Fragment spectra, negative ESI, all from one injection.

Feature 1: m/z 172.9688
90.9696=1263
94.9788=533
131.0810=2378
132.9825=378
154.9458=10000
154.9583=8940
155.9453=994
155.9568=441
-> Reads as inorganic or metal-containing ion. The spectrum may be mixed. RT = 14.0 min CE 35.

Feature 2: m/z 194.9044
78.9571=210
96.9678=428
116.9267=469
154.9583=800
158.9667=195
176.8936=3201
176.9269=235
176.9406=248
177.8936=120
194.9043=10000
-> Reads as inorganic or metal-containing ion. RT = 14.1 min CE 35.

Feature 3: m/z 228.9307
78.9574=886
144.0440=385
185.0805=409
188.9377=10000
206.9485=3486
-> Reads as inorganic or metal-containing ion. A better scan would help confirm this. RT = 14.2 min CE 35.

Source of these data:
Organism: Mus musculus
Instrument: Thermo Q Exactive Orbitrap
Genotype: Akita diabetic dam
Health: diabetic pregnancy (hyperglycemic)
Material: fetal heart
Time: embryonic day 12
Treatment: 13C-glucose infusion of dam for 3 hours
Study: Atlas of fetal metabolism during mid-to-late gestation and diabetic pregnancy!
